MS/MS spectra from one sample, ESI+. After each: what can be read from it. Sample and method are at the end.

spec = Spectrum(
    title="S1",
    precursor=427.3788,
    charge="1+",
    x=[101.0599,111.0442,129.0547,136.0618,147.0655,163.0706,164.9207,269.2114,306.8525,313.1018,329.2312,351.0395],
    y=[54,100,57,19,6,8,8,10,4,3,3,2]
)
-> Likely formula C26H50O4 ([M+H]+, ion C26H51O4+). Class: Fatty Acyls. Retention time: 2.4 min.
Peak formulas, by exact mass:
101.0599 C5H9O2+
111.0442 C6H7O2+
129.0547 C6H9O3+
147.0655 C6H11O4+
269.2114 C16H29O3+ (loss of C10H22O)
Candidates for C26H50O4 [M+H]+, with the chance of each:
bis(8-methylnonyl) hexanedioate, CC(C)CCCCCCCOC(=O)CCCCC(=O)OCCCCCCCC(C)C: 0.21
didecyl hexanedioate, CCCCCCCCCCOC(=O)CCCCC(=O)OCCCCCCCCCC: 0.08
bis(5-methyl-2-propan-2-ylhexyl) hexanedioate, CC(C)CCC(COC(=O)CCCCC(=O)OCC(CCC(C)C)C(C)C)C(C)C: 0.03
something else: 0.68

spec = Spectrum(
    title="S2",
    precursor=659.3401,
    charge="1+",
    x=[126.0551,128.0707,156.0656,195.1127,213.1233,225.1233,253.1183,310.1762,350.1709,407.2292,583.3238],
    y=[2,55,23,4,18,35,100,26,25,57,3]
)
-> Tentative formulas, best first: C31H51N2O13+ 0.09. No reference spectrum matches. Retention time: 2.5 min.

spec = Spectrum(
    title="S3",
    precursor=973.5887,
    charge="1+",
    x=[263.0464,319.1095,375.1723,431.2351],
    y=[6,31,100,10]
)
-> Tentative composition C58H87O8P2+. Retention time: 2.7 min.
Peak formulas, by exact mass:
263.0464 C13H12O4P+
319.1095 C17H20O4P+
375.1723 C21H28O4P+
Candidates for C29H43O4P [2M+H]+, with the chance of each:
CC(C)(C)c1cc2c(c(C(C)(C)C)c1)OP(=O)(O)Oc1c(cc(C(C)(C)C)cc1C(C)(C)C)C2: 0.30
something else: 0.70

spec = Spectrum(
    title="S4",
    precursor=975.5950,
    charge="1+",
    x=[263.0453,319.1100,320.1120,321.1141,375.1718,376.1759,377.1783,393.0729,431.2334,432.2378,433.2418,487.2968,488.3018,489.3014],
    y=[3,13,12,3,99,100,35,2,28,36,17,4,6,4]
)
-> Tentative composition C58H87O8P2+. What was isolated is the M+2 isotope of that ion. Retention time: 2.7 min.

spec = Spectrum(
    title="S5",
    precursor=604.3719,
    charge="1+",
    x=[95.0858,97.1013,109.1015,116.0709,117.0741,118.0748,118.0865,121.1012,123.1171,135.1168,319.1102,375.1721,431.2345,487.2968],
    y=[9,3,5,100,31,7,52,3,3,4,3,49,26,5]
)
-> By mass alone: 118.0865 C5H12NO2+, 116.0709 C5H10NO2+, 95.0858 C7H11+. Formula: undetermined. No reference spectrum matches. Retention time: 2.8 min.

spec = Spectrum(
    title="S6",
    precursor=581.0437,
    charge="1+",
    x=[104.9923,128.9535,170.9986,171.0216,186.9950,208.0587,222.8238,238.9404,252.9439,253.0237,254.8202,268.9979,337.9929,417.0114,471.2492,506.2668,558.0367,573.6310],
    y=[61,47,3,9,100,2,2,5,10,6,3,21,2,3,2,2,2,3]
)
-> Tentative formulas, best first: C15H23N2O18P2+ 0.08. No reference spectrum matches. Retention time: 3.2 min.

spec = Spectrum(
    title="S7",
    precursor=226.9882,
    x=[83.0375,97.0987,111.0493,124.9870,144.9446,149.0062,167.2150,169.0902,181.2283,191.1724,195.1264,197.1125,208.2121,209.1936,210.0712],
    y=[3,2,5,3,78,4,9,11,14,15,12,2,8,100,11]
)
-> Probably not a sample metabolite as such: salt cluster ion, C4H7O5Na4+. This scan alone may not settle the call. Retention time: 3.3 min.

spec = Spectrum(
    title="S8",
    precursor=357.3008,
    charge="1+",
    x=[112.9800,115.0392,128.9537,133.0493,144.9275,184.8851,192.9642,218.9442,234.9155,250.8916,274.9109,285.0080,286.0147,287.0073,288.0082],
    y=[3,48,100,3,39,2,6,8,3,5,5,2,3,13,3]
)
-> Likely formula C21H40O4 ([M+H]+, ion C21H41O4+). Much of the strong signal is not assigned to this ion. Retention time: 3.3 min.

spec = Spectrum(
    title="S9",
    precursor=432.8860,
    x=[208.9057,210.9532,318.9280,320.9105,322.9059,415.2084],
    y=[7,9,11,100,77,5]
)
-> Likely inorganic or metal-containing ion. Retention time: 3.4 min.

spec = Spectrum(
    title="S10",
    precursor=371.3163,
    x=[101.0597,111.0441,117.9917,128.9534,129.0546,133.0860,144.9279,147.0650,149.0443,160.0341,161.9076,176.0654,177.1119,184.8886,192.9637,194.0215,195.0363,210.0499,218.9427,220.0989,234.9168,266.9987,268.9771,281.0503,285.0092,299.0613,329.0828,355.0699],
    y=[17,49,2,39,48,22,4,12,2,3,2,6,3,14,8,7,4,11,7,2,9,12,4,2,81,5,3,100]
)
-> The ion is C22H43O4+. Much of the strong signal is not assigned to this ion. Retention time: 3.4 min.

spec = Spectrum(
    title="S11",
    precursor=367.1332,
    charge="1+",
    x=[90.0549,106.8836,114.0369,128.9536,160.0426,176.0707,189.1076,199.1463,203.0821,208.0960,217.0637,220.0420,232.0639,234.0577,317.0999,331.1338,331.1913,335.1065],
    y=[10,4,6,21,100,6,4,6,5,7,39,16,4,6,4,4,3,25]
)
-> Likely COC(=O)C(NC(=O)Cc1ccccc1)C1NC(C(=O)O)C(C)(C)S1 (C17H22N2O5S, [M+H]+). Class: Carboxylic acids and derivatives. Retention time: 3.8 min.
Peak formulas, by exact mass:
90.0549 C3H8NO2+
114.0369 C5H8NS+
160.0426 C6H10NO2S+
176.0707 C10H10NO2+ (loss of C7H13NO3S)
203.0821 C11H11N2O2+ (loss of C6H12O3S)
208.0960 C11H14NO3+ (loss of C6H9NO2S)
217.0637 C8H13N2O3S+ (loss of C9H10O2)
220.0420 C11H10NO2S+ (loss of C6H13NO3)
232.0639 C9H14NO4S+ (loss of C8H9NO)
234.0577 C12H12NO2S+ (loss of C5H11NO3)
335.1065 C16H19N2O4S+ (loss of CH4O)
Candidates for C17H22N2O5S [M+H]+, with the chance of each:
COC(=O)C(NC(=O)Cc1ccccc1)C1NC(C(=O)O)C(C)(C)S1: 0.71
something else: 0.29

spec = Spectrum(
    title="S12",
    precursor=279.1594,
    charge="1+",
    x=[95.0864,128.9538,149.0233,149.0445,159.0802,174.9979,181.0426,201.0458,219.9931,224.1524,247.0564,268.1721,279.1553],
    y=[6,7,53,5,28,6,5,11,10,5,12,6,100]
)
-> Likely formula C16H22O4 ([M+H]+, ion C16H23O4+). Class: Benzene and substituted derivatives. Retention time: 3.8 min.
Peak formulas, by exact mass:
95.0864 C7H11+ (loss of C9H12O4)
149.0233 C8H5O3+ (loss of C8H18O)
159.0802 C11H11O+ (loss of C5H12O3)
Candidates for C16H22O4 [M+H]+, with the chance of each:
Octyl hydrogen phthalate, CCCCCCCCOC(=O)c1ccccc1C(=O)O: 0.07
Diisobutyl phthalate, CC(C)COC(=O)c1ccccc1C(=O)OCC(C)C: 0.05
Dibutyl phthalate, CCCCOC(=O)c1ccccc1C(=O)OCCCC: 0.05
something else: 0.83

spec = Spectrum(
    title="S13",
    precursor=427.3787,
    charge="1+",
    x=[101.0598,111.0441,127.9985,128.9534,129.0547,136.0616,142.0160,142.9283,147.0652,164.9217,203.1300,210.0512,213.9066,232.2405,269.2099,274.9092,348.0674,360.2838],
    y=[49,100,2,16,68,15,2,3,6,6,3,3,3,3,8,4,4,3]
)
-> Likely formula C26H50O4 ([M+H]+, ion C26H51O4+). Class: Fatty Acyls. Retention time: 3.8 min.
Peak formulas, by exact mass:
101.0598 C5H9O2+
111.0441 C6H7O2+
129.0547 C6H9O3+
147.0652 C6H11O4+
269.2099 C16H29O3+ (loss of C10H22O)
Candidates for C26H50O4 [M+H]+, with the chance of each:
bis(8-methylnonyl) hexanedioate, CC(C)CCCCCCCOC(=O)CCCCC(=O)OCCCCCCCC(C)C: 0.21
didecyl hexanedioate, CCCCCCCCCCOC(=O)CCCCC(=O)OCCCCCCCCCC: 0.08
bis(5-methyl-2-propan-2-ylhexyl) hexanedioate, CC(C)CCC(COC(=O)CCCCC(=O)OCC(CCC(C)C)C(C)C)C(C)C: 0.03
something else: 0.68

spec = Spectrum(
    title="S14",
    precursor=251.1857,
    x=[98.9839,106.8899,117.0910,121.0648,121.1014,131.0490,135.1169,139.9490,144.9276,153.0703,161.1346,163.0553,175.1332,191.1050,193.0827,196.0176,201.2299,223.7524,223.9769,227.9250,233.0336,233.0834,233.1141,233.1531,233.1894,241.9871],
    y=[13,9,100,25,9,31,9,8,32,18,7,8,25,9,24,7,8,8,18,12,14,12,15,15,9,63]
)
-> Likely formula C12H26O5 ([M+H]+, ion C12H27O5+). Retention time: 4.0 min.

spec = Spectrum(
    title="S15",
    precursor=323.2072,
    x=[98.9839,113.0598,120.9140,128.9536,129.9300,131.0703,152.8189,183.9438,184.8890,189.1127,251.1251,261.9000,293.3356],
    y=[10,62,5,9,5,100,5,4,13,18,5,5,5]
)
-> Tentative formulas, best first: C15H31O7+ 0.42. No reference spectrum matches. Retention time: 4.2 min.

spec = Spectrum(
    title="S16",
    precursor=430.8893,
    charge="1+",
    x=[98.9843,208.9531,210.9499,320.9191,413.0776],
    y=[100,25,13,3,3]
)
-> Likely inorganic or metal-containing ion. Retention time: 4.3 min.

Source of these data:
Sample origin: Homo sapiens
Instrument: LTQ Orbitrap Velos
Run details: material: cultured lung cells, lipid extract; method: lipidomics LC-MS/MS, positive mode, C18 column, LTQ Orbitrap Velos; extract: MPLEx chloroform/methanol, organic phase (lipids); time: 24 h; treatment: mock infection; strain: Calu-3
Data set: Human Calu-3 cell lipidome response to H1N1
